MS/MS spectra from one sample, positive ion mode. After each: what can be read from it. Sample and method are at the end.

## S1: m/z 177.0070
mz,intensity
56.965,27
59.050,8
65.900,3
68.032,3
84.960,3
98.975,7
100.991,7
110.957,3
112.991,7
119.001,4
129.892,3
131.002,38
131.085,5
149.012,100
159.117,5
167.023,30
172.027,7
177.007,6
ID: Probably not a sample metabolite as such: calcium adduct ion, CaC4H9O5+. Observed at 411 s.

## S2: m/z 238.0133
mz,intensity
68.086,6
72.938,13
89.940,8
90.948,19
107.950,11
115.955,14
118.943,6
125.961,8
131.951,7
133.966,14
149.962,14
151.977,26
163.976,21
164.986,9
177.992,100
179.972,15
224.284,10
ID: Reads as inorganic or metal-containing ion. Observed at 419 s.

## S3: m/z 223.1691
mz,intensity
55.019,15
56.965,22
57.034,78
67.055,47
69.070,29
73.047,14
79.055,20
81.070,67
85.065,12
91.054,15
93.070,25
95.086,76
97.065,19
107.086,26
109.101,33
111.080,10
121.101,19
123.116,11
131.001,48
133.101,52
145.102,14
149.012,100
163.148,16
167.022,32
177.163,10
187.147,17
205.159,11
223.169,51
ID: Ion formula C14H23O2+; adduct and structure open. Observed at 436 s.
Peak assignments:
  m/z 223.169 C14H23O2+ precursor
  m/z 205.159 C14H21O+ loss of H2O
  m/z 177.163 C13H21+ loss of CH2O2
  m/z 163.148 C12H19+ loss of C2H4O2
  m/z 145.102 C11H13+ loss of C3H10O2
  m/z 133.101 C10H13+ loss of C4H10O2
  m/z 123.116 C9H15+ loss of C5H8O2
  m/z 121.101 C9H13+ loss of C5H10O2
  m/z 111.080 C7H11O+ loss of C7H12O
  m/z 109.101 C8H13+ loss of C6H10O2
  m/z 107.086 C8H11+ loss of C6H12O2
  m/z 97.065 C6H9O+ loss of C8H14O
  m/z 95.086 C7H11+ loss of C7H12O2
  m/z 93.070 C7H9+ loss of C7H14O2
  m/z 91.054 C7H7+ loss of C7H16O2
  m/z 85.065 C5H9O+ loss of C9H14O
  m/z 81.070 C6H9+ loss of C8H14O2
  m/z 79.055 C6H7+ loss of C8H16O2
  m/z 69.070 C5H9+ loss of C9H14O2
  m/z 67.055 C5H7+ loss of C9H16O2
  m/z 57.034 C3H5O+ loss of C11H18O
  m/z 55.019 C3H3O+ loss of C11H20O

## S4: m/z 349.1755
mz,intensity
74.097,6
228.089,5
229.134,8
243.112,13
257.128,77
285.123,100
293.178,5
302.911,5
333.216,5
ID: Ion C18H25N2O5+, likely [M+H]+ of C18H24N2O5; structure open. Observed at 483 s.
Peak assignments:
  m/z 285.123 C16H17N2O3+ loss of C2H8O2
  m/z 257.128 C15H17N2O2+ loss of C3H8O3
  m/z 243.112 C14H15N2O2+ loss of C4H10O3
  m/z 229.134 C14H17N2O+ loss of C4H8O4
  m/z 74.097 C4H12N+

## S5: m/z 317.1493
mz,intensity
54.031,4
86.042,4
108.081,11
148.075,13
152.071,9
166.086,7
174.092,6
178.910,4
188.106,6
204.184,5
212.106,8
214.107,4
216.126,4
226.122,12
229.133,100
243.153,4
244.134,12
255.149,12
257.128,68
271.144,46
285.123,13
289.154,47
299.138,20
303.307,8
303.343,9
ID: Ion C17H21N2O4+, likely [M+H]+ of C17H20N2O4; structure open. Observed at 487 s.
Possible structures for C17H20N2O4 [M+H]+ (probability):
  CCC1=C(C)C(=O)NC1=Cc1[nH]c(C=O)c(CCC(=O)O)c1C (in silico) (0.11)
  CCC1=C(C)C(=Cc2[nH]c(C=O)c(CCC(=O)O)c2C)NC1=O (in silico) (0.05)
  something else (0.84)
Peak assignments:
  m/z 289.154 C16H21N2O3+ loss of CO
  m/z 285.123 C16H17N2O3+ loss of CH4O
  m/z 271.144 C16H19N2O2+ loss of CH2O2
  m/z 257.128 C15H17N2O2+ loss of C2H4O2
  m/z 255.149 C16H19N2O+ loss of CH2O3
  m/z 244.134 C15H18NO2+ loss of C2H3NO2
  m/z 229.133 C14H17N2O+ loss of C3H4O3
  m/z 226.122 C15H16NO+ loss of C2H5NO3
  m/z 214.107 C10H16NO4+ loss of C7H5N
  m/z 212.106 C14H14NO+ loss of C3H7NO3
  m/z 188.106 C12H14NO+ loss of C5H7NO3
  m/z 174.092 C11H12NO+ loss of C6H9NO3
  m/z 166.086 C9H12NO2+ loss of C8H9NO2
  m/z 152.071 C8H10NO2+ loss of C9H11NO2
  m/z 148.075 C9H10NO+ loss of C8H11NO3
  m/z 108.081 C7H10N+

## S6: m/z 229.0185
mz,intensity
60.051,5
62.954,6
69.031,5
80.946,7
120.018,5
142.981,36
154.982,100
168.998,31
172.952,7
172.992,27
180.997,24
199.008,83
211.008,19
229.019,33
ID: Mass differences fit H2O to 211.008, CH2O to 199.008, C2H4O2 to 168.998. Observed at 490 s.

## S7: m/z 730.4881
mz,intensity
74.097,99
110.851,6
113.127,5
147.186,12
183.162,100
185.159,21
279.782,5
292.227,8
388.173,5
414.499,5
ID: By mass alone: 74.097 C4H12N+. Candidate ion formulas, none certain: C42H68NO9+ (59% of fragment height). Observed at 493 s.

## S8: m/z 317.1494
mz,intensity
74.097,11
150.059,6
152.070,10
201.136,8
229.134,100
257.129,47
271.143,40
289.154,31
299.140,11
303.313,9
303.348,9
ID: Ion C17H21N2O4+, likely [M+H]+ of C17H20N2O4; structure open. Observed at 510 s.
Possible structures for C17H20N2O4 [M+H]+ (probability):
  CCC1=C(C)C(=O)NC1=Cc1[nH]c(C=O)c(CCC(=O)O)c1C (in silico) (0.11)
  CCC1=C(C)C(=Cc2[nH]c(C=O)c(CCC(=O)O)c2C)NC1=O (in silico) (0.05)
  something else (0.84)
Peak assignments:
  m/z 299.140 C17H19N2O3+ loss of H2O
  m/z 271.143 C16H19N2O2+ loss of CH2O2
  m/z 257.129 C15H17N2O2+ loss of C2H4O2
  m/z 229.134 C14H17N2O+ loss of C3H4O3
  m/z 152.070 C8H10NO2+ loss of C9H11NO2
  m/z 74.097 C4H12N+

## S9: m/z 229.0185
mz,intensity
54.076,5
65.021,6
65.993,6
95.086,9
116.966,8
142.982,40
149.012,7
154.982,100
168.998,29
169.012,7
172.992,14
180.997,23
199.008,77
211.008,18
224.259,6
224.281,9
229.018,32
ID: Mass differences fit H2O to 211.008, CH2O to 199.008, C2H4O2 to 168.998. Observed at 512 s.

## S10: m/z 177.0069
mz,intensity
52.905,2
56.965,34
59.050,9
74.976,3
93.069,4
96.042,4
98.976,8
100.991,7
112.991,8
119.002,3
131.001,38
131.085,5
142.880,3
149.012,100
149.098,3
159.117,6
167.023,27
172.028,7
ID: Probably not a sample metabolite as such: calcium adduct ion, CaC4H9O5+. Observed at 521 s.

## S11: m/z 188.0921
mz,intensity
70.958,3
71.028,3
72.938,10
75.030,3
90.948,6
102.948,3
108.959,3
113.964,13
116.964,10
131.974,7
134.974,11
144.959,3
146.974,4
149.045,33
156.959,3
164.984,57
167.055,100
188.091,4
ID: Reads as siloxane background ion. Observed at 558 s.

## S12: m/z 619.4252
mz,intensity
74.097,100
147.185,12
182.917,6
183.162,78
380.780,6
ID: By mass alone: 74.097 C4H12N+. Candidate ion formulas, none certain: C42H55N2O2+ (69% of fragment height). Observed at 673 s.

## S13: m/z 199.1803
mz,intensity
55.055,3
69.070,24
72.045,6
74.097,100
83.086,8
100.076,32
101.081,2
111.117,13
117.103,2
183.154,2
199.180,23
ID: Ion C11H23N2O+, likely [M+H]+ of C11H22N2O; structure open. Observed at 734 s.
Possible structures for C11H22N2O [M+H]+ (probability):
  3-cyclohexyl-1,1-diethylurea, CCN(CC)C(=O)NC1CCCCC1 (0.30)
  something else (0.70)
Peak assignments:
  m/z 199.180 C11H23N2O+ precursor
  m/z 111.117 C8H15+ loss of C3H8N2O
  m/z 100.076 C5H10NO+ loss of C6H13N
  m/z 83.086 C6H11+ loss of C5H12N2O
  m/z 74.097 C4H12N+ loss of C7H11NO
  m/z 72.045 C3H6NO+ loss of C8H17N
  m/z 69.070 C5H9+ loss of C6H14N2O

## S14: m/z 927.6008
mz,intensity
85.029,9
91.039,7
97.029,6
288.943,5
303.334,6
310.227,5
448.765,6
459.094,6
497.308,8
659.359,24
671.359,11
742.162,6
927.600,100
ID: By mass alone: 91.039 C3H7O3+, 85.029 C4H5O2+. Observed at 774 s.

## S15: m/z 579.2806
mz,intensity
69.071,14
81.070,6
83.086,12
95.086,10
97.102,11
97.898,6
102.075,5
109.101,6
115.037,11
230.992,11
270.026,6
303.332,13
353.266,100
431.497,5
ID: A weak lead: SQMG 16:0, C25H48O11S, [M+Na]+. Observed at 809 s.
Peak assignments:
  m/z 353.266 C19H38NaO4+
  m/z 115.037 C3H8NaO3+
  m/z 109.101 C8H13+
  m/z 97.102 C7H13+
  m/z 95.086 C7H11+
  m/z 83.086 C6H11+
  m/z 81.070 C6H9+
  m/z 69.071 C5H9+

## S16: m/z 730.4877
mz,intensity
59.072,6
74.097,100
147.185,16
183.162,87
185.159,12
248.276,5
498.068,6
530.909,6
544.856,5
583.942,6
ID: By mass alone: 74.097 C4H12N+. Candidate ion formulas, none certain: C42H68NO9+ (47% of fragment height). Observed at 834 s.

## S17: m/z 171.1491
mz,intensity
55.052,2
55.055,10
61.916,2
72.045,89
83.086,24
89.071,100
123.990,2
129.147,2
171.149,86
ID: Ion C9H19N2O+, likely [M+H]+ of C9H18N2O; structure open. Observed at 836 s.
Possible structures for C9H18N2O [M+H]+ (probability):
  3-Cyclohexyl-1,1-dimethylurea, CN(C)C(=O)NC1CCCCC1 (0.28)
  something else (0.72)
Peak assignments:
  m/z 171.149 C9H19N2O+ precursor
  m/z 89.071 C3H9N2O+ loss of C6H10
  m/z 83.086 C6H11+ loss of C3H8N2O
  m/z 72.045 C3H6NO+ loss of C6H13N
  m/z 55.055 C4H7+ loss of C5H12N2O

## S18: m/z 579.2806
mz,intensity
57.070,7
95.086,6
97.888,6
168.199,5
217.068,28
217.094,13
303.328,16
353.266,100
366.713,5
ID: A weak lead: SQMG 16:0, C25H48O11S, [M+Na]+. A better scan would help confirm this. Observed at 846 s.
Peak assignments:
  m/z 353.266 C19H38NaO4+
  m/z 95.086 C7H11+
  m/z 57.070 C4H9+

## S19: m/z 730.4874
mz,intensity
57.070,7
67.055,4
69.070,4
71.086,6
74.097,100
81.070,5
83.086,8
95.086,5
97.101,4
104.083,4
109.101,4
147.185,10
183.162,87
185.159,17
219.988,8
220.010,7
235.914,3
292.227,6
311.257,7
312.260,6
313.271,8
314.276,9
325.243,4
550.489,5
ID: By mass alone: 95.086 C7H11+, 81.070 C6H9+, 74.097 C4H12N+, 57.070 C4H9+. Observed at 877 s.

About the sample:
Sample origin: Synechococcus elongatus
MS platform: Q Exactive HF
Preparation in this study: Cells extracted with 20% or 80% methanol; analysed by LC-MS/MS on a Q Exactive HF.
Extract: 20% methanol
Genotype: cutA knockout
Strain: PCC 7942
Study: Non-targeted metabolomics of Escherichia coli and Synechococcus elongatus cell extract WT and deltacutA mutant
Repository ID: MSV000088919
